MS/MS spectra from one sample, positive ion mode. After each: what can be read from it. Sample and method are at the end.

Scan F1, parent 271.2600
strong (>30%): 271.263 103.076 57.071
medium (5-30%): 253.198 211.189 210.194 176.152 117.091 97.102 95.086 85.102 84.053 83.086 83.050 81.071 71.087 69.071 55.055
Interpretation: Fragments with one fitting formula: 71.087 C5H11+, 69.071 C5H9+, 55.055 C4H7+. No formula scored well. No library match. Retention 57.7 min.

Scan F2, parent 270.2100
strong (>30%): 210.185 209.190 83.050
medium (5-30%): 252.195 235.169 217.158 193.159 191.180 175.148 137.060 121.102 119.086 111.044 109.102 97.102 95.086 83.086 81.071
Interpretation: No formula scored well. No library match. Retention 57.7 min.

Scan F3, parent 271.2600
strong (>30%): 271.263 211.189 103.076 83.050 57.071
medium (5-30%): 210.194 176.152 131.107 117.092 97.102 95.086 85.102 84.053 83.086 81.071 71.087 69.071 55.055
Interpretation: Fragments with one fitting formula: 71.087 C5H11+, 69.071 C5H9+, 57.071 C4H9+. No formula scored well. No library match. Retention 57.7 min.

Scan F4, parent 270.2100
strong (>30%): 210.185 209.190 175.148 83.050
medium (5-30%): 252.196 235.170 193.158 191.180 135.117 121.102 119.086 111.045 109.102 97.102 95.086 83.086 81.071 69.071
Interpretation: Fragments with one fitting formula: 69.071 C5H9+. No formula scored well. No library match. Retention 57.7 min.

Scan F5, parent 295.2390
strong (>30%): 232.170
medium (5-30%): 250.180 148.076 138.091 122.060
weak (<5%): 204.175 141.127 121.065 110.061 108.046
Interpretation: Ion formula probably C17H31N2O2+. Retention 57.7 min.
Peak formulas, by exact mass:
- m/z 122.060 C7H8NO+
- m/z 138.091 C8H12NO+
- m/z 148.076 C9H10NO+
- m/z 232.170 C15H22NO+ (C2H9NO lost)
- m/z 250.180 C15H24NO2+ (C2H7N lost)

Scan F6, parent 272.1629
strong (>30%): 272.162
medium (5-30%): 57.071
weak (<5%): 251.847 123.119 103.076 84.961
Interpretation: Likely formula C15H23NO2 ([M+Na]+, ion C15H23NNaO2+). Another ion of the same compound would help confirm this. Retention 57.7 min.
Peak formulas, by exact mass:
- m/z 57.071 C4H9+
- m/z 103.076 C5H11O2+
- m/z 272.162 C15H23NNaO2+ precursor

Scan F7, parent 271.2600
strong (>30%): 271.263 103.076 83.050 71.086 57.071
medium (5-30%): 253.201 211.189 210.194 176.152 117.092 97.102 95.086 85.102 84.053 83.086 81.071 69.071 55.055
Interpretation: Fragments with one fitting formula: 71.086 C5H11+, 69.071 C5H9+, 57.071 C4H9+. No formula scored well. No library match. Retention 57.7 min.

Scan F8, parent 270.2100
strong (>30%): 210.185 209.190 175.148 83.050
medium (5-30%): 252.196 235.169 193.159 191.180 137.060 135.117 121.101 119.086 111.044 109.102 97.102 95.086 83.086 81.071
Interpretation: No formula scored well. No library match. Retention 57.7 min.

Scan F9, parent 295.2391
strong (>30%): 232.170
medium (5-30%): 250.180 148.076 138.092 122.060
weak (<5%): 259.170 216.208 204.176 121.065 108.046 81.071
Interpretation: Ion formula probably C17H31N2O2+. Retention 57.7 min.
Peak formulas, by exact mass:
- m/z 122.060 C7H8NO+
- m/z 138.092 C8H12NO+
- m/z 148.076 C9H10NO+
- m/z 232.170 C15H22NO+ (C2H9NO lost)
- m/z 250.180 C15H24NO2+ (C2H7N lost)

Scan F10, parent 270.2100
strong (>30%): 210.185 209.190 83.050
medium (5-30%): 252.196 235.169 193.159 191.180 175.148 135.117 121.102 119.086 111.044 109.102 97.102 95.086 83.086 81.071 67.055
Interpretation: Fragments with one fitting formula: 67.055 C5H7+. No formula scored well. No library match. Retention 57.7 min.

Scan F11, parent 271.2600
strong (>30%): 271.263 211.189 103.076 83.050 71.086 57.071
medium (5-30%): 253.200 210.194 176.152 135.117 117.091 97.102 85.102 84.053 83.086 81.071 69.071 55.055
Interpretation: Fragments with one fitting formula: 71.086 C5H11+, 69.071 C5H9+, 57.071 C4H9+. No formula scored well. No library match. Retention 57.7 min.

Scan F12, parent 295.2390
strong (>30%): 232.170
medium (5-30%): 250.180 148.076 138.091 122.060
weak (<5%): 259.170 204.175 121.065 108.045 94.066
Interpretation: Ion formula probably C17H31N2O2+. Retention 57.7 min.
Peak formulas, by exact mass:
- m/z 122.060 C7H8NO+
- m/z 138.091 C8H12NO+
- m/z 148.076 C9H10NO+
- m/z 232.170 C15H22NO+ (C2H9NO lost)
- m/z 250.180 C15H24NO2+ (C2H7N lost)

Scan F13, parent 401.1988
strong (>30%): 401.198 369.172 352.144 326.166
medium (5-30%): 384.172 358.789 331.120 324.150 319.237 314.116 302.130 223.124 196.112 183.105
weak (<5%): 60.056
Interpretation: Ion formula probably C24H25N4O2+. Retention 57.7 min.
Peak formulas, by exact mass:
- m/z 196.112 C14H14N+
- m/z 223.124 C15H15N2+
- m/z 302.130 C19H16N3O+ (C5H9NO lost)
- m/z 324.150 C22H18N3+ (C2H7NO2 lost)
- m/z 326.166 C22H20N3+ (C2H5NO2 lost)
- m/z 331.120 C19H15N4O2+ (C5H10 lost)
- m/z 352.144 C23H18N3O+ (CH7NO lost)
- m/z 369.172 C23H21N4O+ (CH4O lost)
- m/z 384.172 C24H22N3O2+ (NH3 lost)
- m/z 401.198 C24H25N4O2+ precursor

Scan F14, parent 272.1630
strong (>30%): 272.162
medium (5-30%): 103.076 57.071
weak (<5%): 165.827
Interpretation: Composition C15H23NNaO2+; not identified further. Another ion of the same compound would help confirm this. Retention 57.8 min.

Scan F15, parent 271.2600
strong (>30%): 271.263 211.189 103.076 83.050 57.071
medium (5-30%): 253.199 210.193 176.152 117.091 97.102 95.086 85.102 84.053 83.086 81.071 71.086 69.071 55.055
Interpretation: Fragments with one fitting formula: 71.086 C5H11+, 69.071 C5H9+, 57.071 C4H9+, 55.055 C4H7+. No formula scored well. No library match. Retention 57.8 min.

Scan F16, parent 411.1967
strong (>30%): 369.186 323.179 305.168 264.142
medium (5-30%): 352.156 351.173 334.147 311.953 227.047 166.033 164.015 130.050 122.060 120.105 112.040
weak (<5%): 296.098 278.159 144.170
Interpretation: Neutral losses: C2H2O to 369.186, C2H4O2 to 351.173. Fragments with one fitting formula: 130.050 C5H8NO3+, 112.040 C5H6NO2+. Candidate ion formulas, none certain: C20H31N2O5S+ 0.21. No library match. Retention 57.8 min.

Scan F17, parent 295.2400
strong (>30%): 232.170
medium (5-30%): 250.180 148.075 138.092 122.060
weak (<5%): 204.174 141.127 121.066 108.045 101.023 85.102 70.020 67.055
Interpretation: Ion formula probably C17H31N2O2+. Retention 57.8 min.
Peak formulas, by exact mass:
- m/z 122.060 C7H8NO+
- m/z 138.092 C8H12NO+
- m/z 148.075 C9H10NO+
- m/z 232.170 C15H22NO+ (C2H9NO lost)
- m/z 250.180 C15H24NO2+ (C2H7N lost)

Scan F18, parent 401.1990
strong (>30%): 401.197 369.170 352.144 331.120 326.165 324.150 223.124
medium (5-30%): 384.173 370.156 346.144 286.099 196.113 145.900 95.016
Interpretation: Ion formula probably C24H25N4O2+. Retention 57.8 min.
Peak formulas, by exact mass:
- m/z 196.113 C14H14N+
- m/z 223.124 C15H15N2+
- m/z 324.150 C22H18N3+ (C2H7NO2 lost)
- m/z 326.165 C22H20N3+ (C2H5NO2 lost)
- m/z 331.120 C19H15N4O2+ (C5H10 lost)
- m/z 346.144 C20H18N4O2+•
- m/z 352.144 C23H18N3O+ (CH7NO lost)
- m/z 369.170 C23H21N4O+ (CH4O lost)
- m/z 370.156 C23H20N3O2+ (CH5N lost)
- m/z 384.173 C24H22N3O2+ (NH3 lost)
- m/z 401.197 C24H25N4O2+ precursor

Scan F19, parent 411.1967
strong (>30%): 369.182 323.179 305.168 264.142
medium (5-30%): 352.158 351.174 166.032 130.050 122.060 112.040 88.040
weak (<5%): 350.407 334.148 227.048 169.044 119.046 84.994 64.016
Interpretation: Neutral losses: C2H4O2 to 351.174. Fragments with one fitting formula: 130.050 C5H8NO3+, 112.040 C5H6NO2+, 88.040 C3H6NO2+. Candidate ion formulas, none certain: C20H31N2O5S+ 0.15. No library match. Retention 57.8 min.

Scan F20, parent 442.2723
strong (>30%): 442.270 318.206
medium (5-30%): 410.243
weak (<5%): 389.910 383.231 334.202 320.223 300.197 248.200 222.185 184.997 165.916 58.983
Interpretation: Neutral losses: CH4O to 410.243. Candidate ion formulas, none certain: C25H36N3O4+ 0.41. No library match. Retention 57.8 min.

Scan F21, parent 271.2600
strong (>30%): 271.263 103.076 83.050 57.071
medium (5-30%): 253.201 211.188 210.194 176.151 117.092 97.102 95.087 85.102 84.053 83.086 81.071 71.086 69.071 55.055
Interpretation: Fragments with one fitting formula: 71.086 C5H11+, 69.071 C5H9+, 57.071 C4H9+. No formula scored well. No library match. Retention 57.8 min.

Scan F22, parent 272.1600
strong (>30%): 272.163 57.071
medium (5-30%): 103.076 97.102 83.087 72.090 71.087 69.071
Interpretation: Fragments with one fitting formula: 103.076 C5H11O2+, 97.102 C7H13+, 83.087 C6H11+. No formula scored well. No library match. Retention 57.8 min.

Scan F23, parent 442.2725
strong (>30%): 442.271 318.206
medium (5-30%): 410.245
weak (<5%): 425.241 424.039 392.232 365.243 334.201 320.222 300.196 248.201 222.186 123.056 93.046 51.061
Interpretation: Neutral losses: CH4O to 410.245. Candidate ion formulas, none certain: C25H36N3O4+ 0.47. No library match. Retention 57.8 min.

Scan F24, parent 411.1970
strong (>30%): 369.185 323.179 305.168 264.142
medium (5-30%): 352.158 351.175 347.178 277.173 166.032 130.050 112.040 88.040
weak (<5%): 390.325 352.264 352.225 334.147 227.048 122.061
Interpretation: Neutral losses: C2H2O to 369.185, C2H4O2 to 351.175. Fragments with one fitting formula: 130.050 C5H8NO3+, 112.040 C5H6NO2+, 88.040 C3H6NO2+. Candidate ion formulas, none certain: C20H31N2O5S+ 0.35. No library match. Retention 57.8 min.

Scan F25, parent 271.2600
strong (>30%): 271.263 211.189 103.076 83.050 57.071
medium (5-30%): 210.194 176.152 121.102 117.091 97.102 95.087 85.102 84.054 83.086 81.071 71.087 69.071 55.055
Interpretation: Fragments with one fitting formula: 71.087 C5H11+, 69.071 C5H9+, 57.071 C4H9+. No formula scored well. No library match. Retention 57.8 min.

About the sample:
Organism or sample type: Streptomyces coelicolor
MS platform: Diones UltiMate 3000
Preparation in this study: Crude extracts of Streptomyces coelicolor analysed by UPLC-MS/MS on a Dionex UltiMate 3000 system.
Project: Streptomyces data August 2019
Keywords: Streptomyces
MassIVE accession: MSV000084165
